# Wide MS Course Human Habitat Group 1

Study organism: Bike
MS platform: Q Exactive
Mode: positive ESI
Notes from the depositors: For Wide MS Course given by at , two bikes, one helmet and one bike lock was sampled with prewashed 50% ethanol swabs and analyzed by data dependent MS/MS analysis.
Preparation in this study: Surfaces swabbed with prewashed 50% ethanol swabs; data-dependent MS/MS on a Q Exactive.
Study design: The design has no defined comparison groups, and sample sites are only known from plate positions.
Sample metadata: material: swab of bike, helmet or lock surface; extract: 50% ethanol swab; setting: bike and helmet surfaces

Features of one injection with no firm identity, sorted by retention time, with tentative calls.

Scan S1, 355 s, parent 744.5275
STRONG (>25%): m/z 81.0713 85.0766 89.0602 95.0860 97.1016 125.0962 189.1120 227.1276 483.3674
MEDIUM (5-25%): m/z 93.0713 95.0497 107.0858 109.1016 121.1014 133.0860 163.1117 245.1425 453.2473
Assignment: By mass alone: 163.1117 C11H15O+, 109.1016 C8H13+, 107.0858 C8H11+, 97.1016 C7H13+, 95.0860 C7H11+, 95.0497 C6H7O+, 89.0602 C4H9O2+, 85.0766 C4H9N2+. Possible markers: 89.0602 (polyethylene glycol unit). No formula scored well. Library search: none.

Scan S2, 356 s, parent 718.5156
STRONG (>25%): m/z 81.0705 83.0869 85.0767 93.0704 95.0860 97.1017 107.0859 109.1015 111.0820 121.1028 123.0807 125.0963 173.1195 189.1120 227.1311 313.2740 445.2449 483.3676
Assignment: By mass alone: 109.1015 C8H13+, 107.0859 C8H11+, 97.1017 C7H13+, 95.0860 C7H11+, 93.0704 C7H9+, 85.0767 C4H9N2+, 81.0705 C6H9+. No formula scored well. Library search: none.

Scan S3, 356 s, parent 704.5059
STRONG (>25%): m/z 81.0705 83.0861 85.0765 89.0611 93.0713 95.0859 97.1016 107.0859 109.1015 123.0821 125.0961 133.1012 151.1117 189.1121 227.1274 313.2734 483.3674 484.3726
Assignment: By mass alone: 151.1117 C10H15O+, 109.1015 C8H13+, 107.0859 C8H11+, 97.1016 C7H13+, 95.0859 C7H11+, 85.0765 C4H9N2+, 83.0861 C6H11+, 81.0705 C6H9+. No formula scored well. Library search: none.

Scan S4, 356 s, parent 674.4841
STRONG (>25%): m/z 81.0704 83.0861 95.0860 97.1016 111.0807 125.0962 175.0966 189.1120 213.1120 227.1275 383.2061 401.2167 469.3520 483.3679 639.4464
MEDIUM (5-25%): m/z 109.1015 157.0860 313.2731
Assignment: Best ion formula, uncertain: C36H68NO10+.
Annotated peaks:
- 81.0704 C6H9+
- 83.0861 C6H11+
- 95.0860 C7H11+
- 97.1016 C7H13+
- 109.1015 C8H13+
- 111.0807 C7H11O+
- 157.0860 C8H13O3+
- 175.0966 C8H15O4+
- 189.1120 C9H17O4+
- 213.1120 C11H17O4+
- 227.1275 C12H19O4+
- 313.2731 C19H37O3+
- 401.2167 C20H33O8+
- 469.3520 C27H49O6+
- 483.3679 C28H51O6+
- 639.4464 C36H63O9+

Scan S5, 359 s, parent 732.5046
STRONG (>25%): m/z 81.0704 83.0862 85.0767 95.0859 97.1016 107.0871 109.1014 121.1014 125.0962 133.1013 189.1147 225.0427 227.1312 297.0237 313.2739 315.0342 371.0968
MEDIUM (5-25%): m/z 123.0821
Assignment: By mass alone: 109.1014 C8H13+, 97.1016 C7H13+, 95.0859 C7H11+, 85.0767 C4H9N2+, 83.0862 C6H11+, 81.0704 C6H9+. No formula scored well. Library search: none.

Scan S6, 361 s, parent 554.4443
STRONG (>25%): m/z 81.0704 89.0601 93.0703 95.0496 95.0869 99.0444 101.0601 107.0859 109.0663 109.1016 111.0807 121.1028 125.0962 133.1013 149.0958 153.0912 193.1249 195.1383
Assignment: By mass alone: 111.0807 C7H11O+, 109.1016 C8H13+, 107.0859 C8H11+, 101.0601 C5H9O2+, 99.0444 C5H7O2+, 95.0496 C6H7O+, 93.0703 C7H9+, 89.0601 C4H9O2+, 81.0704 C6H9+. Possible markers: 89.0601 (polyethylene glycol unit). No formula scored well. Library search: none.

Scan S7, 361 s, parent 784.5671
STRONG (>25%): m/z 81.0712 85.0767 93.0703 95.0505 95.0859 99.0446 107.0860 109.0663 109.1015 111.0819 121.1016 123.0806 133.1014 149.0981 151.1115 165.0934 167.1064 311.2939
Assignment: By mass alone: 109.1015 C8H13+, 107.0860 C8H11+, 99.0446 C5H7O2+, 95.0859 C7H11+, 93.0703 C7H9+, 85.0767 C4H9N2+. No formula scored well. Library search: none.

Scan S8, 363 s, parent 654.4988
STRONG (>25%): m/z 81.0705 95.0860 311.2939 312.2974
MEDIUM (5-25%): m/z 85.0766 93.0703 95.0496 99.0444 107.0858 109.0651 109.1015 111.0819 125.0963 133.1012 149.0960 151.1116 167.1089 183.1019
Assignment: By mass alone: 151.1116 C10H15O+, 109.1015 C8H13+, 109.0651 C7H9O+, 107.0858 C8H11+, 99.0444 C5H7O2+, 95.0860 C7H11+, 95.0496 C6H7O+, 93.0703 C7H9+, 85.0766 C4H9N2+, 81.0705 C6H9+. No formula scored well. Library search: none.

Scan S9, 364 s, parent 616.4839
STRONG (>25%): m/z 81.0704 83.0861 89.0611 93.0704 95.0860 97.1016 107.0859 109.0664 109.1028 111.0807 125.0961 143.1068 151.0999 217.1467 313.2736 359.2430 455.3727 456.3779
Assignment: By mass alone: 143.1068 C8H15O2+, 111.0807 C7H11O+, 107.0859 C8H11+, 97.1016 C7H13+, 95.0860 C7H11+, 93.0704 C7H9+, 83.0861 C6H11+, 81.0704 C6H9+. No formula scored well. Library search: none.

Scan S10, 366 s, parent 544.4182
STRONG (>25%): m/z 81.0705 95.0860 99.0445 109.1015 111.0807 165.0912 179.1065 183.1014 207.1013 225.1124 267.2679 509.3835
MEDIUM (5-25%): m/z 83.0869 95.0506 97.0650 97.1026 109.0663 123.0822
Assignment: Likely formula C30H54O7 ([M+NH4]+, ion C30H58NO7+). Confidence 0.80.
Annotated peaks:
- 81.0705 C6H9+
- 95.0860 C7H11+
- 97.0650 C6H9O+
- 99.0445 C5H7O2+
- 109.1015 C8H13+
- 111.0807 C7H11O+
- 165.0912 C10H13O2+
- 179.1065 C11H15O2+
- 183.1014 C10H15O3+
- 207.1013 C12H15O3+
- 225.1124 C12H17O4+
- 267.2679 C18H35O+
- 509.3835 C30H53O6+

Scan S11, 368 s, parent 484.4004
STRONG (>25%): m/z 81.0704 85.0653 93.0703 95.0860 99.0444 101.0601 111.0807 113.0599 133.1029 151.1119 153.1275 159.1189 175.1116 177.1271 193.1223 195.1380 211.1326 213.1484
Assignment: By mass alone: 153.1275 C10H17O+, 151.1119 C10H15O+, 113.0599 C6H9O2+, 111.0807 C7H11O+, 101.0601 C5H9O2+, 99.0444 C5H7O2+, 95.0860 C7H11+, 93.0703 C7H9+, 85.0653 C5H9O+, 81.0704 C6H9+. No formula scored well. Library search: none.

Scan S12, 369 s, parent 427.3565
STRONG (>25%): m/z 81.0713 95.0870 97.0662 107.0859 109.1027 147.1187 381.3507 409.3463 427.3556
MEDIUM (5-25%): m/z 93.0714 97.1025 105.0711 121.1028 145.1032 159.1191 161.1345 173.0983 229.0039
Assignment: Precursor loses H2O to 409.3463, CH2O2 to 381.3507. By mass alone: 107.0859 C8H11+. No formula scored well. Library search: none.

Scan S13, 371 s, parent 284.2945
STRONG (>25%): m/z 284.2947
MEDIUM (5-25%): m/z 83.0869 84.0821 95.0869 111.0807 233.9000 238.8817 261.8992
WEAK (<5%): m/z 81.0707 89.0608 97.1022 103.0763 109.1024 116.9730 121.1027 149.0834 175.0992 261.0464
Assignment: Composition C18H38NO+; not identified further.

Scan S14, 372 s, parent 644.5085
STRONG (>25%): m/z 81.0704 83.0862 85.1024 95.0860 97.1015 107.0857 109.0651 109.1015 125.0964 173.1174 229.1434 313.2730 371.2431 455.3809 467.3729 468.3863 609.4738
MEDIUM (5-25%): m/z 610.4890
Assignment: Best ion formula, uncertain: C36H70NO8+.
Annotated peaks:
- 81.0704 C6H9+
- 83.0862 C6H11+
- 95.0860 C7H11+
- 97.1015 C7H13+
- 107.0857 C8H11+
- 109.0651 C7H9O+
- 109.1015 C8H13+
- 173.1174 C9H17O3+
- 229.1434 C12H21O4+
- 313.2730 C19H37O3+
- 371.2431 C20H35O6+
- 467.3729 C28H51O5+
- 609.4738 C36H65O7+

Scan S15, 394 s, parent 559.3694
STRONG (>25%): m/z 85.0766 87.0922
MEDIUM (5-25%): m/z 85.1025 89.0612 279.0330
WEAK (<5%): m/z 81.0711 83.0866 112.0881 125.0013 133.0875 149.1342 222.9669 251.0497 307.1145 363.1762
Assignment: By mass alone: 87.0922 C4H11N2+, 85.0766 C4H9N2+. No formula scored well. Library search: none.

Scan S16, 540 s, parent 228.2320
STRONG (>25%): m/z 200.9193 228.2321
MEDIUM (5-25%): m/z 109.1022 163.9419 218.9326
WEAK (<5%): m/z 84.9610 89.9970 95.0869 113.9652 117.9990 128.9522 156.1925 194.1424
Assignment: Reads as inorganic or metal-containing ion. This scan alone may not settle the call. Confidence 0.78.
